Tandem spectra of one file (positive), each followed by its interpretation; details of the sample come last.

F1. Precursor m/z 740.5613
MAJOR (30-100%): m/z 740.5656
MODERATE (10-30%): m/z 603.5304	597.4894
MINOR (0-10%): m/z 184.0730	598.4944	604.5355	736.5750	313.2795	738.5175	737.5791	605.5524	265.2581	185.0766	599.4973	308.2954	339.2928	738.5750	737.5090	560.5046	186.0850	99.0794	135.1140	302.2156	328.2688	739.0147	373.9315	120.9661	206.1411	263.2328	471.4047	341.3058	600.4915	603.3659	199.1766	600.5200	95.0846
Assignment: Unassigned. RT 12.4 min.

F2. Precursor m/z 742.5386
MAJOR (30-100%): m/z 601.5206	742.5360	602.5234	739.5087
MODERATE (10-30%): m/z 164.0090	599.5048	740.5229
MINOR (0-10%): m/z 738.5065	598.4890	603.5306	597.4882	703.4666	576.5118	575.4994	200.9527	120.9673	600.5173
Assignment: Ion formula probably C41H77NO8P+. This ion alone may not settle the call. Estimated probability 0.66. RT 14.6 min.
Peak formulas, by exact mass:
  742.5360: C41H77NO8P+ (precursor)
  601.5206: C39H69O4+
  599.5048: C39H67O4+

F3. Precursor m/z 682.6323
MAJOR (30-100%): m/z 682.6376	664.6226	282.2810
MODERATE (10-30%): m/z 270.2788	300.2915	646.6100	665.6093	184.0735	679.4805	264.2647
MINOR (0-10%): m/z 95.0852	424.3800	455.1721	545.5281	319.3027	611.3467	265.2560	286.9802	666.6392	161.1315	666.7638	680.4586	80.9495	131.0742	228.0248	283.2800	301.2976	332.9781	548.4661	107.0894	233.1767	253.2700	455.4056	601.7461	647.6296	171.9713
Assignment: Ion C42H84NO5+, likely [M+H]+ of C42H83NO5; structure open. RT 13.2 min.

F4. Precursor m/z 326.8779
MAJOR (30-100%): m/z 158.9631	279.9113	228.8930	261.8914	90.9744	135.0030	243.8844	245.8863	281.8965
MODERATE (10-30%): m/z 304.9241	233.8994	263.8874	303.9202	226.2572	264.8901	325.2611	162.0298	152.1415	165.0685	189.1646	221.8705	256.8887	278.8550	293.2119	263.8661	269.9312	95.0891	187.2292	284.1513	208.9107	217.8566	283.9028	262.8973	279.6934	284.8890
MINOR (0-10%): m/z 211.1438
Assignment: Likely inorganic or metal-containing ion. Estimated probability 0.65. RT 13.9 min.

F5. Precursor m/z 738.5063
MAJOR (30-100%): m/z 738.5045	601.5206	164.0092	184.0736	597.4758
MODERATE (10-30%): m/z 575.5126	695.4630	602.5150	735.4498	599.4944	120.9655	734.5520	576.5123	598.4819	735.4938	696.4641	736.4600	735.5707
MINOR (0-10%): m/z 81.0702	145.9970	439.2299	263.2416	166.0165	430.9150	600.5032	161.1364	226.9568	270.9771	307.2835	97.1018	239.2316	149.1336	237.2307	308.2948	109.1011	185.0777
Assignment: Ion formula probably C39H74NNaO8P+. Likely class: Glycerophospholipids. Estimated probability 0.58. RT 14.6 min.
Peak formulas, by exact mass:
  738.5045: C39H74NNaO8P+ (precursor)
  695.4630: C37H69NaO8P+ loss of C2H5N
  308.2948: C20H38NO+
  164.0092: C2H8NNaO4P+
  149.1336: C11H17+
  145.9970: C2H6NNaO3P+
  109.1011: C8H13+
  97.1018: C7H13+
  81.0702: C6H9+

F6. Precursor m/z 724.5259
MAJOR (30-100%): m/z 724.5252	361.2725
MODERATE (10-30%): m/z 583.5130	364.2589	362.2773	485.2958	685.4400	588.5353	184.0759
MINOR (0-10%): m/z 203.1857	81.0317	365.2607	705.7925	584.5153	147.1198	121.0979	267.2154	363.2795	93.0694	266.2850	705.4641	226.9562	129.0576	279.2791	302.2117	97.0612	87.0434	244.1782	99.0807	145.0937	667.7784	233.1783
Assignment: Ion formula probably C41H75NO7P+. A better scan would help confirm this. RT 14.6 min.

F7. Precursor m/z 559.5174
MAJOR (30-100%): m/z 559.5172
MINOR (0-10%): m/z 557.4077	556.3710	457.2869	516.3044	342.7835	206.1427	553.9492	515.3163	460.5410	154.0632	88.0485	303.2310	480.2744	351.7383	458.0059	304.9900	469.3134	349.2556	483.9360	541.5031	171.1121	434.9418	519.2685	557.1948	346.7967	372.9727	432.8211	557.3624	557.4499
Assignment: The ion is C34H68N2NaO2+. This ion alone may not settle the call. RT 14.2 min.

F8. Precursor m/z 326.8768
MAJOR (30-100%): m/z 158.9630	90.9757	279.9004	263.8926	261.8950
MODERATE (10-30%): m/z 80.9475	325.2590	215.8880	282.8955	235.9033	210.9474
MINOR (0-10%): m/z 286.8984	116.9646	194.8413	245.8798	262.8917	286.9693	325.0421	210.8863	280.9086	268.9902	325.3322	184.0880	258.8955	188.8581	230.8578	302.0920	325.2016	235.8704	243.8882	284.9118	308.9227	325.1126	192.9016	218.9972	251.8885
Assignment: Likely inorganic or metal-containing ion. Estimated probability 0.65. RT 14.5 min.

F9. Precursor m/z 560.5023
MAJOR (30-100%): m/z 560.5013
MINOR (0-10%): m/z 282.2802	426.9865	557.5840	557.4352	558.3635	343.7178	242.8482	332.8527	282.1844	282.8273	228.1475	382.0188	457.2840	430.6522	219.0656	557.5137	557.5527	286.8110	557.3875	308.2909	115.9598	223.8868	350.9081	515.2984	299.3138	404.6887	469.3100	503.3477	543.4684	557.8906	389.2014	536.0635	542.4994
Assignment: The ion is C34H67NNaO3+. This ion alone may not settle the call. RT 13.6 min.

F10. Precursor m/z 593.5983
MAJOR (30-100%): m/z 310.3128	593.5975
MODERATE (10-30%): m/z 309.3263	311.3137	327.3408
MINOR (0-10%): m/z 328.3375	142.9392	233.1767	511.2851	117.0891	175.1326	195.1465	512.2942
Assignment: Ion formula probably C38H77N2O2+. The call may need more than this one scan. RT 12.8 min.

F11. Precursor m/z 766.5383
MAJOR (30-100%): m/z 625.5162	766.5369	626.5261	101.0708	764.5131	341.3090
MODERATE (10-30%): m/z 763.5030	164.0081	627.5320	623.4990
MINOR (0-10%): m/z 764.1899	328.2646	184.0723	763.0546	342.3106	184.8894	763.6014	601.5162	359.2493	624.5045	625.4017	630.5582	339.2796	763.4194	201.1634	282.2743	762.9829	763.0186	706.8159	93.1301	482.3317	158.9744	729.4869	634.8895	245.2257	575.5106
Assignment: The ion is C43H77NO8P+. RT 14.5 min.

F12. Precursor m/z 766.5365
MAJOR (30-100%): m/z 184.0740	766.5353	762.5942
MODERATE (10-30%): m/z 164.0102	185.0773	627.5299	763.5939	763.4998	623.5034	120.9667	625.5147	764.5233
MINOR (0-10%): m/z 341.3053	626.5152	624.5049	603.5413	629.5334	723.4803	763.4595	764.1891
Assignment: Ion formula probably C43H77NO8P+. Likely class: Glycerophospholipids. Estimated probability 0.82. RT 12.6 min.
Peak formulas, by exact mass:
  766.5353: C43H77NO8P+ (precursor)
  341.3053: C21H41O3+
  184.0740: C5H15NO4P+
  164.0102: C4H7NO4P+

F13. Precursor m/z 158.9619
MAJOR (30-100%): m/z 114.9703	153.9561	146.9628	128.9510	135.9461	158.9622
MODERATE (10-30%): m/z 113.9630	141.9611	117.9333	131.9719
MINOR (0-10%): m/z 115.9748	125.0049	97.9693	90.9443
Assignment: Likely inorganic or metal-containing ion. Estimated probability 0.80. RT 14.9 min.

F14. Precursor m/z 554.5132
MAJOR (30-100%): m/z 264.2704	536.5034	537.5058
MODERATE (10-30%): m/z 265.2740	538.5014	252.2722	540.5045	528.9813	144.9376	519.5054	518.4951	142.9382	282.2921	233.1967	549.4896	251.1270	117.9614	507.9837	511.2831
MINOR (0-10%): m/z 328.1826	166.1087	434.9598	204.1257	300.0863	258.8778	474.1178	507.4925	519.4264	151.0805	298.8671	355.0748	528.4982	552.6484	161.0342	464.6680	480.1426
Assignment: Ion formula probably C34H68NO4+. RT 13.2 min.

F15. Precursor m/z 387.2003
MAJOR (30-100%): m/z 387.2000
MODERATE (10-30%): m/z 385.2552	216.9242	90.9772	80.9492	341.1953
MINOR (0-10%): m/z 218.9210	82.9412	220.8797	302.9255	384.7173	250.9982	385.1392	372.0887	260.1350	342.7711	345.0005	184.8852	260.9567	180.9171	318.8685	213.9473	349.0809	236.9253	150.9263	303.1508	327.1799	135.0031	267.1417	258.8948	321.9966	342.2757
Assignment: Neutral losses: CH2O2 to 341.1953, C2H4O2 to 327.1799. RT 14.5 min.

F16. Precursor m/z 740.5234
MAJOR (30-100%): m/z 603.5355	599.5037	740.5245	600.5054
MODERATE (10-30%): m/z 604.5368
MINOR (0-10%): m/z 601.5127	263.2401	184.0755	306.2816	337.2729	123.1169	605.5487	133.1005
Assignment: Ion formula probably C41H75NO8P+. Likely class: Glycerophospholipids. Estimated probability 0.84. RT 12.5 min.
Peak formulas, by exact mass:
  740.5245: C41H75NO8P+ (precursor)
  605.5487: C39H73O4+
  603.5355: C39H71O4+
  599.5037: C39H67O4+
  337.2729: C21H37O3+
  184.0755: C12H10NO+
  133.1005: C10H13+
  123.1169: C9H15+

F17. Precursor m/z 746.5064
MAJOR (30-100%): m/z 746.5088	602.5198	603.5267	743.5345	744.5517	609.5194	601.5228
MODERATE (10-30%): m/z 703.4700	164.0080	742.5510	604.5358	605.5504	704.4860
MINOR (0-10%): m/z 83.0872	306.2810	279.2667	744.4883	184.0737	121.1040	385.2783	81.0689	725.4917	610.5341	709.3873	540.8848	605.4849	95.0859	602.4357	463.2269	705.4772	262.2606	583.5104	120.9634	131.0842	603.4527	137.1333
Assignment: Ion formula probably C41H74NNaO7P+. This ion alone may not settle the call. Estimated probability 0.69. RT 14.6 min.
Peak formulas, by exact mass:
  746.5088: C41H74NNaO7P+ (precursor)
  703.4700: C39H69NaO7P+ loss of C2H5N
  610.5341: C37H73NO3P+
  602.4357: C36H61NO4P+
  601.5228: C39H69O4+
  583.5104: C39H67O3+
  385.2783: C28H35N+•
  306.2810: C20H36NO+
  279.2667: C17H36NaO+
  164.0080: C2H8NNaO4P+
  137.1333: C10H17+
  95.0859: C7H11+

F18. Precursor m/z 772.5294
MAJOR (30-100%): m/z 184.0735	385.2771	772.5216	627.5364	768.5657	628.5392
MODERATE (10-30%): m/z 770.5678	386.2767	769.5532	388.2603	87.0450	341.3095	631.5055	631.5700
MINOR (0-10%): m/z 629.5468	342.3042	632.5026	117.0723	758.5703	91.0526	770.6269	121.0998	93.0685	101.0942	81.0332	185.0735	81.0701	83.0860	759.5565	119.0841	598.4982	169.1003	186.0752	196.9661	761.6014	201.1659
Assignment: Ion formula probably C45H75NO7P+. Likely class: Glycerophospholipids. Estimated probability 0.87. RT 12.4 min.
Peak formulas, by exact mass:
  772.5216: C45H75NO7P+ (precursor)
  627.5364: C41H71O4+
  388.2603: C20H39NO4P+
  385.2771: C28H35N+•
  341.3095: C24H39N+•
  184.0735: C5H15NO4P+
  87.0450: C4H7O2+
  83.0860: C6H11+
  81.0701: C6H9+
  81.0332: C5H5O+

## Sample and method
Species: Mus musculus
MS platform: Bruker impact HD (Q-TOF)
Time: embryonic day 17.5
Material: maternal small intestine
Study: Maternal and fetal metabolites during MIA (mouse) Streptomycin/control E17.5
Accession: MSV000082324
